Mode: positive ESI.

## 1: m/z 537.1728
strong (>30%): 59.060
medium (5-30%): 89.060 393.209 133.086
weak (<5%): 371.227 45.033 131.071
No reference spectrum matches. No formula scored well. Fragments with one fitting formula: 89.060 C4H9O2+, 59.060 C2H7N2+. RT = 5.9 min

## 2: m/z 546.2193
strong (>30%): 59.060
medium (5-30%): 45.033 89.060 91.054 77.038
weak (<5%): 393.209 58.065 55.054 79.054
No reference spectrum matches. Tentative formulas, best first: C25H32N5O9+, score 0.12. Fragments with one fitting formula: 91.054 C7H7+, 89.060 C4H9O2+, 77.038 C6H5+, 59.060 C2H7N2+, 45.033 C2H5O+. RT = 5.9 min

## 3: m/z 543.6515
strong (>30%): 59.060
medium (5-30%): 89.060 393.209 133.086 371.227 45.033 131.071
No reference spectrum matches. No formula scored well. Fragments with one fitting formula: 131.071 C6H11O3+, 89.060 C4H9O2+, 59.060 C2H7N2+. RT = 5.9 min

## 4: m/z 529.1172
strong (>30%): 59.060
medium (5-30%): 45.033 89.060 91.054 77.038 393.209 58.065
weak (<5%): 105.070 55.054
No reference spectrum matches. No formula scored well. Fragments with one fitting formula: 91.054 C7H7+, 89.060 C4H9O2+, 77.038 C6H5+, 59.060 C2H7N2+, 58.065 C3H8N+, 45.033 C2H5O+. RT = 6.0 min

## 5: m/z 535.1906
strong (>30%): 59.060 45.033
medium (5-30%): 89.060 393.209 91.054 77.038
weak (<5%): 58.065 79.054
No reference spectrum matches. No formula scored well. Fragments with one fitting formula: 91.054 C7H7+, 89.060 C4H9O2+, 77.038 C6H5+, 59.060 C2H7N2+, 45.033 C2H5O+. Possible markers: 89.060 (polyethylene glycol unit). RT = 6.0 min

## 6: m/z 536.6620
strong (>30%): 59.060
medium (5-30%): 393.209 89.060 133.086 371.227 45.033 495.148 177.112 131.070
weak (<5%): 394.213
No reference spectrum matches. No formula scored well. Fragments with one fitting formula: 131.070 C6H11O3+, 89.060 C4H9O2+, 59.060 C2H7N2+. Possible markers: 89.060 (polyethylene glycol unit). RT = 6.0 min

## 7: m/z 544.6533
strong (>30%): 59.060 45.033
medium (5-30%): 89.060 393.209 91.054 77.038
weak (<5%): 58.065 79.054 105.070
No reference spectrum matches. No formula scored well. Fragments with one fitting formula: 91.054 C7H7+, 89.060 C4H9O2+, 77.038 C6H5+, 59.060 C2H7N2+. Possible markers: 89.060 (polyethylene glycol unit). RT = 6.0 min

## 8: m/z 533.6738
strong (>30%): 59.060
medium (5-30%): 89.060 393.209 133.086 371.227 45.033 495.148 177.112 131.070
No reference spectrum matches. No formula scored well. Fragments with one fitting formula: 131.070 C6H11O3+, 89.060 C4H9O2+, 59.060 C2H7N2+. Possible markers: 89.060 (polyethylene glycol unit). RT = 6.0 min

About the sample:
Source given for the study: Water
Sample: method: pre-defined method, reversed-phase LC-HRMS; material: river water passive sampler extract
Tags: Network
Repository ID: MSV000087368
